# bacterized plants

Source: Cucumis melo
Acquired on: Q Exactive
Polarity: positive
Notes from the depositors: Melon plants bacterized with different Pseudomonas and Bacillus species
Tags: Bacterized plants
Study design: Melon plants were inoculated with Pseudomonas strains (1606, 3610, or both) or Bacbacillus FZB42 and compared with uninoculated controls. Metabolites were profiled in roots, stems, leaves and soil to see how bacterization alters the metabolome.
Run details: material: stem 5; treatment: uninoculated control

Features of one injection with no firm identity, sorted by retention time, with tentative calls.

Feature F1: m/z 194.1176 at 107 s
107.049;5% "C7H7O+"
135.044;51% "C8H7O2+"
135.080;4% "C9H11O+"
177.103;5%
194.117;100% "C11H16NO2+ (precursor)"
Result: The ion is C11H16NO2+. This scan alone may not settle the call.

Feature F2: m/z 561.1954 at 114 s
137.060;6% "C8H9O2+"
203.053;100% "C6H12NaO6+"
381.131;13% "C20H22NaO6+"
561.194;45% "C26H34NaO12+ (precursor)"
Result: Likely Tanegoside (Not validated), COc1cc(C2OCC(C(OC3OC(CO)C(O)C(O)C3O)c3ccc(O)c(OC)c3)C2CO)ccc1O or a close isomer (C26H34O12, [M+Na]+).
Ranked candidates for C26H34O12 [M+Na]+: Tanegoside (Not validated), COc1cc(C2OCC(C(OC3OC(CO)C(O)C(O)C3O)c3ccc(O)c(OC)c3)C2CO)ccc1O: 0.18; other: 0.82

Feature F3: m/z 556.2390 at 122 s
119.049;9% "C8H7O+"
131.049;38% "C9H7O+"
137.060;100% "C8H9O2+"
147.044;4% "C9H7O2+"
151.076;8% "C9H11O2+"
157.065;18% "C11H9O+"
161.060;32% "C10H9O2+"
163.075;21% "C10H11O2+"
175.076;45% "C11H11O2+"
179.070;7% "C10H11O3+"
187.076;37% "C12H11O2+"
189.091;27% "C12H13O2+"
205.086;10% "C12H13O3+"
217.086;9% "C13H13O3+"
270.089;4%
271.097;4% "C16H15O4+"
279.101;5% "C18H15O3+"
291.102;15% "C19H15O3+"
311.127;23%
323.128;21%
341.138;18%
Result: Tentatively COc1cc(C(OC2OC(CO)C(O)C(O)C2O)C(CO)Oc2ccc(C=CCO)cc2OC)ccc1O or a related isomer (C26H34O12, [M+NH4]+).
Ranked candidates for C26H34O12 [M+NH4]+: Citrusin A, COc1cc(C=CCO)ccc1OC(CO)C(O)c1ccc(OC2OC(CO)C(O)C(O)C2O)c(OC)c1: 0.30; COc1ccc(C(OC2OC(CO)C(O)C(O)C2O)C(CO)Oc2ccc(C=CCO)cc2OC)cc1O: 0.13; COc1cc(C(OC2OC(CO)C(O)C(O)C2O)C(CO)Oc2ccc(C=CCO)cc2OC)ccc1O: 0.11; COc1cc(C(O)C(CO)Oc2ccc(C=CCOC3OC(CO)C(O)C(O)C3O)cc2OC)ccc1O: 0.07; COc1cc(C(O)C(COC2OC(CO)C(O)C(O)C2O)Oc2ccc(C=CCO)cc2OC)ccc1O: 0.07; other: 0.32

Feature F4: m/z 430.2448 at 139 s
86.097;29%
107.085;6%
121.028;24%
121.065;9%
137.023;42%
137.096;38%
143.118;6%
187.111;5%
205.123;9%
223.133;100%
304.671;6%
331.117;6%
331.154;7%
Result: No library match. Candidate ion formulas, none certain: C22H32N5O4+ 0.10. Fragments with one fitting formula: 143.118 C7H15N2O+, 107.085 C8H11+, 86.097 C5H12N+.

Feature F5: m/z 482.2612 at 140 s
81.070;8% "C6H9+"
85.029;23% "C4H5O2+"
87.044;8% "C4H7O2+"
91.054;4% "C7H7+"
93.070;33% "C7H9+"
95.086;14% "C7H11+"
97.028;19% "C5H5O2+"
97.065;53% "C6H9O+"
107.085;37% "C8H11+"
115.039;22% "C5H7O3+"
127.039;9% "C6H7O3+"
133.049;19% "C5H9O4+"
135.117;40% "C10H15+"
145.050;10% "C6H9O4+"
153.091;8% "C9H13O2+"
153.128;42% "C10H17O+"
160.112;18% "C11H14N+"
216.175;100% "C15H22N+"
234.187;5%
Result: Best ion formula, uncertain: C21H40NO11+.

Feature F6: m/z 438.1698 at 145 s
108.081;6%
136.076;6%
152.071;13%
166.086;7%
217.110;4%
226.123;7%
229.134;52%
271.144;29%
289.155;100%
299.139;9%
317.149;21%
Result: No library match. Candidate ion formulas, none certain: C20H28N3O6S+ 0.39. Fragments with one fitting formula: 108.081 C7H10N+.

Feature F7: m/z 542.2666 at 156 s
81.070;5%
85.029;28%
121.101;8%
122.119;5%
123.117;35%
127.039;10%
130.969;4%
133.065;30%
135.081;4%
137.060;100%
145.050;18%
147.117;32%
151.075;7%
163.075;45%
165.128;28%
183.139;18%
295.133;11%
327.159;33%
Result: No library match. Candidate ion formulas, none certain: C30H41NO6P+ 0.32. Fragments with one fitting formula: 165.128 C11H17O+, 147.117 C11H15+, 123.117 C9H15+, 121.101 C9H13+, 85.029 C4H5O2+, 81.070 C6H9+.

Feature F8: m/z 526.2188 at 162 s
120.081;5% "C8H10N+"
122.060;4% "C7H8NO+"
124.076;19% "C7H10NO+"
136.076;7% "C8H10NO+"
138.092;10% "C8H12NO+"
152.070;6% "C8H10NO2+"
166.086;15% "C9H12NO2+"
168.066;15% "C8H10NO3+"
172.040;5% "C10H6NO2+"
174.055;7% "C10H8NO2+"
190.050;22% "C10H8NO3+"
204.066;24% "C11H10NO3+"
206.081;13% "C11H12NO3+"
279.113;8% "C17H15N2O2+"
297.123;15% "C17H17N2O3+"
307.107;8% "C18H15N2O3+"
313.119;5% "C17H17N2O4+"
323.102;4% "C18H15N2O4+"
325.118;100% "C18H17N2O4+"
329.111;6%
341.113;11% "C18H17N2O5+"
343.129;18% "C18H19N2O5+"
373.141;6% "C19H21N2O6+"
476.181;6% "C26H26N3O6+"
494.193;31% "C26H28N3O7+"
Result: Ion C27H32N3O8+, likely [M+H]+ of C27H31N3O8; structure open.

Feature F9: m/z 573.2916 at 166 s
137.060;5% "C8H9O2+"
298.760;3%
333.079;46% "C11H18NaO10+"
335.093;21% "C11H20NaO10+"
514.934;3%
573.289;100% "C26H46NaO12+ (precursor)"
Result: Ion C26H46NaO12+, likely [M+Na]+ of C26H46O12; structure open.

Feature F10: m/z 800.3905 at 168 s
93.070;4% "C7H9+"
111.081;53% "C7H11O+"
113.855;4%
122.027;7% "C3H8NO2S+"
123.080;16% "C8H11O+"
135.080;7% "C9H11O+"
139.075;21% "C8H11O2+"
159.117;6% "C12H15+"
161.096;5% "C11H13O+"
165.091;16% "C10H13O2+"
171.117;6% "C13H15+"
323.201;6% "C22H27O2+"
341.214;5% "C19H33O3S+"
369.207;19% "C23H29O4+"
387.216;19%
481.295;45% "C30H41O5+"
499.305;100% "C30H43O6+"
Result: Best ion formula, uncertain: C39H62NO14S+.

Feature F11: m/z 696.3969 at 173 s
95.049;35% "C6H7O+"
97.065;22% "C6H9O+"
107.086;18% "C8H11+"
111.081;58% "C7H11O+"
113.060;29% "C6H9O2+"
123.080;29% "C8H11O+"
135.080;50% "C9H11O+"
137.096;20% "C9H13O+"
139.075;31% "C8H11O2+"
149.096;23% "C10H13O+"
159.117;23% "C12H15+"
161.096;27% "C11H13O+"
165.091;19% "C10H13O2+"
171.117;19% "C13H15+"
175.112;24% "C12H15O+"
179.107;17% "C11H15O2+"
187.112;19% "C13H15O+"
189.127;27% "C13H17O+"
203.143;18% "C14H19O+"
241.159;22% "C17H21O+"
325.215;22% "C22H29O2+"
369.206;15% "C23H29O4+"
445.274;19%
463.285;60%
481.295;100%
499.306;62% "C30H43O6+"
595.327;23% "C35H47O8+"
625.339;33% "C36H49O9+"
Result: Ion C36H58NO12+, likely [M+NH4]+ of C36H54O12; structure open. Likely class: Steroids and steroid derivatives.
Ranked candidates for C36H54O12 [M+NH4]+: arvenin III, CC(C)(O)C=CC(=O)C(C)(O)C1C(O)CC2(C)C3CC=C4C(CC(OC5OC(CO)C(O)C(O)C5O)C(=O)C4(C)C)C3(C)C(=O)CC12C: 0.12; other: 0.88

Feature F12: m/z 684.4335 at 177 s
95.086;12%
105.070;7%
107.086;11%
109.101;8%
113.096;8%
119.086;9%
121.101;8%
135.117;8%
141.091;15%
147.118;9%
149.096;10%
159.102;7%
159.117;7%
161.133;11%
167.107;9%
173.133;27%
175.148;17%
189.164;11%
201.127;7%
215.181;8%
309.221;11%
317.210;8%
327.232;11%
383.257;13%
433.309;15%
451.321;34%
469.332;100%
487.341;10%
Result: Ion C36H62NO11+, likely [M+NH4]+ of C36H58O11; structure open. Some main peaks are unassigned, so the spectrum may be mixed.

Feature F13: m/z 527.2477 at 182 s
141.969;2%
163.979;2%
243.049;8%
261.182;2% "C15H26NaO2+"
279.192;16% "C15H28NaO3+"
287.037;34% "C9H12NaO9+"
289.053;53% "C9H14NaO9+"
483.257;11% "C23H40NaO9+"
527.248;100% "C24H40NaO11+ (precursor)"
Result: Ion C24H40NaO11+, likely [M+Na]+ of C24H40O11; structure open.

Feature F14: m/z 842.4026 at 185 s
85.029;8% "C4H5O2+"
107.086;9% "C8H11+"
111.081;100% "C7H11O+"
113.095;7%
123.080;8% "C8H11O+"
135.081;9% "C9H11O+"
139.075;41% "C8H11O2+"
147.081;9% "C10H11O+"
165.091;11% "C10H13O2+"
174.058;7% "C7H12NO2S+"
175.111;10% "C12H15O+"
183.117;8% "C14H15+"
187.111;10% "C13H15O+"
189.127;32% "C13H17O+"
283.169;13% "C19H23O2+"
309.184;9% "C21H25O2+"
315.197;11% "C20H27O3+"
323.201;11% "C22H27O2+"
341.210;8% "C22H29O3+"
369.207;11% "C23H29O4+"
387.217;15%
421.275;14%
463.285;7% "C30H39O4+"
481.296;68%
499.306;94%
661.356;81%
729.712;8%
736.897;8%
Result: Best ion formula, uncertain: C41H64NO15S+.

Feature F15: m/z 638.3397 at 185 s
97.065;5% "C6H9O+"
109.101;4% "C8H13+"
111.081;45% "C7H11O+"
122.027;13% "C3H8NO2S+"
123.081;11% "C8H11O+"
137.096;6% "C9H13O+"
139.075;18% "C8H11O2+"
145.101;4% "C11H13+"
165.091;14% "C10H13O2+"
183.116;10% "C14H15+"
197.132;4% "C15H17+"
237.165;5% "C18H21+"
283.170;5% "C19H23O2+"
315.196;5% "C20H27O3+"
323.201;6% "C22H27O2+"
341.212;6% "C22H29O3+"
369.206;24% "C23H29O4+"
387.218;20%
481.296;51%
499.306;100% "C30H43O6+"
Result: Ion C33H52NO9S+, likely [M+H]+ of C33H51NO9S; structure open.
Ranked candidates for C33H51NO9S [M+H]+: CC1(C)C(=O)C(O)CC2C1=CCC1C2(C)C(=O)CC2(C)C(C(C)(O)C(=O)CC(SCC(N)C(=O)O)C(C)(C)O)C(O)CC12C (in silico): 0.14; other: 0.86

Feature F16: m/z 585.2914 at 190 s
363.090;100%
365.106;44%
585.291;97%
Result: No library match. Candidate ion formulas, none certain: C29H45O12+ 0.46.

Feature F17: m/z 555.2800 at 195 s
333.079;81% "C11H18NaO10+"
335.094;45% "C11H20NaO10+"
555.279;100% "C26H44NaO11+ (precursor)"
Result: Ion C26H44NaO11+, likely [M+Na]+ of C26H44O11; structure open.

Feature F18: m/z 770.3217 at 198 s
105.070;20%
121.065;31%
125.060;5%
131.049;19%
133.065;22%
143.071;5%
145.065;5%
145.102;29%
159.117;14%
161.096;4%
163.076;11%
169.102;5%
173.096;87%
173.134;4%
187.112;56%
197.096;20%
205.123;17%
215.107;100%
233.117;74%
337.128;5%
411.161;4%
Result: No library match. No formula scored well. Fragments with one fitting formula: 169.102 C13H13+, 159.117 C12H15+, 145.102 C11H13+, 105.070 C8H9+.

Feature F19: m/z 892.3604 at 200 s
105.070;18% "C8H9+"
121.065;18% "C8H9O+"
125.059;5% "C7H9O2+"
131.050;4% "C9H7O+"
133.065;22% "C9H9O+"
137.060;33% "C8H9O2+"
145.065;5% "C10H9O+"
145.101;20% "C11H13+"
159.117;5% "C12H15+"
161.096;5% "C11H13O+"
173.096;72% "C12H13O+"
175.075;22% "C11H11O2+"
187.075;26% "C12H11O2+"
187.112;39% "C13H15O+"
189.091;14% "C12H13O2+"
197.096;18% "C14H13O+"
205.122;19% "C13H17O2+"
215.107;100% "C14H15O2+"
217.086;25% "C13H13O3+"
233.117;59% "C14H17O3+"
279.101;6% "C18H15O3+"
291.103;19% "C19H15O3+"
311.127;15% "C19H19O4+"
323.128;29% "C20H19O4+"
337.128;19% "C17H21O7+"
341.139;55% "C20H21O5+"
355.140;5% "C17H23O8+"
796.866;4%
Result: Best ion formula, uncertain: C43H58NO19+. This scan alone may not settle the call.
